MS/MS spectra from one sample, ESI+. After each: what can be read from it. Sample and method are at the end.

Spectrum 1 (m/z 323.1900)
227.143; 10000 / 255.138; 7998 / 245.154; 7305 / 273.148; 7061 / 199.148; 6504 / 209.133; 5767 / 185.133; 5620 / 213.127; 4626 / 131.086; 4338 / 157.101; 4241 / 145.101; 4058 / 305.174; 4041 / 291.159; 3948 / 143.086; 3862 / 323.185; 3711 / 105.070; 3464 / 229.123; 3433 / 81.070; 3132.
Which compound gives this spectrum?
By mass alone: 157.101 C12H13+, 143.086 C11H11+, 105.070 C8H9+, 81.070 C6H9+. No formula scored well. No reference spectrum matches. Retention time: 6.6 min.

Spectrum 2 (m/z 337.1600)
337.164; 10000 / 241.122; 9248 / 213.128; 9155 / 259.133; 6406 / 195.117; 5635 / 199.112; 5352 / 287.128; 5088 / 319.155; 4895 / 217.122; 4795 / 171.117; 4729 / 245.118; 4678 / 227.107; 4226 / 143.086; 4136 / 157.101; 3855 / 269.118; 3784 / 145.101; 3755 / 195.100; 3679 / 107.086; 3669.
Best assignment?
Reads as calcium adduct ion (CaC13H31NO4S+). Retention time: 6.7 min.

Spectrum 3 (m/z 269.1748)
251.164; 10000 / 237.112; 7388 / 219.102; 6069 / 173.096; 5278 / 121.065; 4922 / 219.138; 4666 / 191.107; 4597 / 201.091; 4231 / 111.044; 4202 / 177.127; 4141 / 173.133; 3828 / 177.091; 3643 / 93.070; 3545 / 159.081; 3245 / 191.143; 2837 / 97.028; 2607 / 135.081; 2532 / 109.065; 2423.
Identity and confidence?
Neutral losses: H2O to 251.164. Likely formula C15H24O4 ([M+H]+, ion C15H25O4+). Retention time: 6.7 min.

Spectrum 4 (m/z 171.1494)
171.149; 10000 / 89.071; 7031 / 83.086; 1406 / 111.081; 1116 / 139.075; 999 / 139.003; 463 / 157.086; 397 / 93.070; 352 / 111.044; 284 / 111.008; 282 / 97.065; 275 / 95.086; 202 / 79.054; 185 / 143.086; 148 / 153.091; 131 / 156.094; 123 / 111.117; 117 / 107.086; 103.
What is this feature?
Likely formula C9H18N2O ([M+H]+, ion C9H19N2O+). Retention time: 6.7 min.
Structure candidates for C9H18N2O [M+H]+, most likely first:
3-Cyclohexyl-1,1-dimethylurea, CN(C)C(=O)NC1CCCCC1, p=0.14
1-Cyclohexyl-3-ethylurea, CCNC(=O)NC1CCCCC1, p=0.05
other, p=0.81

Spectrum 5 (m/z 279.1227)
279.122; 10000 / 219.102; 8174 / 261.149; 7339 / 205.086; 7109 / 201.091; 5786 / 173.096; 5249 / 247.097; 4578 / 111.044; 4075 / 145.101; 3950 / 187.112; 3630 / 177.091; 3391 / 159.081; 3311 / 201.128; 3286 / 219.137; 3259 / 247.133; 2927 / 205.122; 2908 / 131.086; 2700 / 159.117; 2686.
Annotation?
Neutral losses: CH4O to 247.097, C2H4O2 to 219.102, C2H2O3 to 205.122. Tentative composition C15H19O5+. May be an in-source fragment. Retention time: 6.7 min.

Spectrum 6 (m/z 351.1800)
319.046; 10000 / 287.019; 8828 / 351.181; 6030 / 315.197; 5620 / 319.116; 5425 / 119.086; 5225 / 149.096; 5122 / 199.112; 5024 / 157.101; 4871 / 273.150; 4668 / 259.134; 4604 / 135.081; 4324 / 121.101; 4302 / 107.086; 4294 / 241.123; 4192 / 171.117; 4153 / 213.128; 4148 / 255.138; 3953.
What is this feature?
Reads as calcium adduct ion (CaC13H31N2O6+). Retention time: 6.7 min.

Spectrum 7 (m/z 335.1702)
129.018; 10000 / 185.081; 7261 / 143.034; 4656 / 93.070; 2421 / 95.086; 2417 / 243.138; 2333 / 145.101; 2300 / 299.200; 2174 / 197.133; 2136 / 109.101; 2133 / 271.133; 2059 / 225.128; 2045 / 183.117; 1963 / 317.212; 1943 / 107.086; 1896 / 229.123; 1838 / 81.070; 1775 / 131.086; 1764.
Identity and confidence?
Likely formula C15H26O8 ([M+H]+, ion C15H27O8+). Class: Carboxylic acids and derivatives. This scan alone may not settle the call. Retention time: 6.7 min.

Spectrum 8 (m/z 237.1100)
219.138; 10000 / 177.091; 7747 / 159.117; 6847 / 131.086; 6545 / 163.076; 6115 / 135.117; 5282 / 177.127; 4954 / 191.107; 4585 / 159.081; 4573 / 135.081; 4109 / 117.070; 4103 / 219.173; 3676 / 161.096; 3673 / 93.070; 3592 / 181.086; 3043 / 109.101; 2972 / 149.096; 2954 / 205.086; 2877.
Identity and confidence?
The ion is C11H18NaO4+. Another ion of the same compound would help confirm this. Retention time: 6.8 min.

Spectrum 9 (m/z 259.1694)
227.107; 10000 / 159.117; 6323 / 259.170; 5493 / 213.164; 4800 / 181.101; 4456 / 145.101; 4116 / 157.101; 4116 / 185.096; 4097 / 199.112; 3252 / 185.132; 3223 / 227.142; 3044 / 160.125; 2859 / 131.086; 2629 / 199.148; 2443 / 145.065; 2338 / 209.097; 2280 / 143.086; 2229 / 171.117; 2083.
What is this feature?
Neutral losses: CH4O to 227.142, CH2O2 to 213.164, C2H4O2 to 199.148. The ion is C17H23O2+. Retention time: 6.8 min.

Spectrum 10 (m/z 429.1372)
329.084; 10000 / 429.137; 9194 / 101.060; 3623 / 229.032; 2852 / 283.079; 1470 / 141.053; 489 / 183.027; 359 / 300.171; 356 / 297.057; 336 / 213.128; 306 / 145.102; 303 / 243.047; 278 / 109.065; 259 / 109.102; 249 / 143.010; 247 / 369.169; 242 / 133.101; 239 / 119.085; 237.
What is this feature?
Neutral losses: C6H10O4 to 283.079. By mass alone: 101.060 C5H9O2+. Candidate ion formulas, none certain: C17H26NaO11+ (90% of fragment height); C23H25O6S+ (86% of fragment height). Top candidate: [M+Na]+ of C17H26O11. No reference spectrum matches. Retention time: 6.8 min.

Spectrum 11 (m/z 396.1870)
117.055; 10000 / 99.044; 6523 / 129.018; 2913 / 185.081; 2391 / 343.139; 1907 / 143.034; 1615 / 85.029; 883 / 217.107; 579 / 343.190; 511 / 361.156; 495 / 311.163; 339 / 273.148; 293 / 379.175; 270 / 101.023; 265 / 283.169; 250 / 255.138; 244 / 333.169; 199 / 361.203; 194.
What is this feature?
Likely formula C16H26O10 ([M+NH4]+, ion C16H30NO10+). Retention time: 6.8 min.

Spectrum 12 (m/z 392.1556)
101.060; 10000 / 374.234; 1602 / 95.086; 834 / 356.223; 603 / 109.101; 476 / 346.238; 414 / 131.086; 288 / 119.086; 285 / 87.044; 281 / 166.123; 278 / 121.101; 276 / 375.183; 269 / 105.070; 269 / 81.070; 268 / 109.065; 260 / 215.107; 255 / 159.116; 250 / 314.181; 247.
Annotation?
By mass alone: 101.060 C5H9O2+, 95.086 C7H11+. Candidate ion formulas, none certain: C16H26NO10+ (68% of fragment height). Top candidate: [M+NH4]+ of C16H22O10. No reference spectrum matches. Retention time: 6.9 min.

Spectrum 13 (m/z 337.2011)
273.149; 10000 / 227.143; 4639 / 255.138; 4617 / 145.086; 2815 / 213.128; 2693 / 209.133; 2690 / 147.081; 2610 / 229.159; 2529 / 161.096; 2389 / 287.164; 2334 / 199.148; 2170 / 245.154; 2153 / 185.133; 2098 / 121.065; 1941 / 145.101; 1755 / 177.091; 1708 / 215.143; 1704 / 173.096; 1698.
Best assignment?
Likely formula C19H28O5 ([M+H]+, ion C19H29O5+). Retention time: 6.9 min.

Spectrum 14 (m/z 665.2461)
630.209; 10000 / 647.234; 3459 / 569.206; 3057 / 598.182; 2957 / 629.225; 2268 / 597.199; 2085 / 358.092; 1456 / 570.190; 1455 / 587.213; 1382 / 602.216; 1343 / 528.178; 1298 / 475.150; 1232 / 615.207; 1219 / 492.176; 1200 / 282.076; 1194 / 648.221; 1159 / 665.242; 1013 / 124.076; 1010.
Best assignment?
Neutral losses: H2O to 647.234, H2O + NH3 to 630.209, 2 H2O to 629.225. By mass alone: 124.076 C7H10NO+. No formula scored well. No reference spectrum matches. Retention time: 6.9 min.

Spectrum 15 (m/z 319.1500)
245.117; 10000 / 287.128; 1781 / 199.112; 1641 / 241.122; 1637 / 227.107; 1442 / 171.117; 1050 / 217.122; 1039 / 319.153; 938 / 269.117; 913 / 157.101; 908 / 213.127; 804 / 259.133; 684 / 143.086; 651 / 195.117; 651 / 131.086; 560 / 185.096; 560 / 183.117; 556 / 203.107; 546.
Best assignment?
Reads as calcium adduct ion (CaC13H29NO3S+). Retention time: 7.0 min.

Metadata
Source given for the study: environmental samples
MS platform: Q Exactive
Study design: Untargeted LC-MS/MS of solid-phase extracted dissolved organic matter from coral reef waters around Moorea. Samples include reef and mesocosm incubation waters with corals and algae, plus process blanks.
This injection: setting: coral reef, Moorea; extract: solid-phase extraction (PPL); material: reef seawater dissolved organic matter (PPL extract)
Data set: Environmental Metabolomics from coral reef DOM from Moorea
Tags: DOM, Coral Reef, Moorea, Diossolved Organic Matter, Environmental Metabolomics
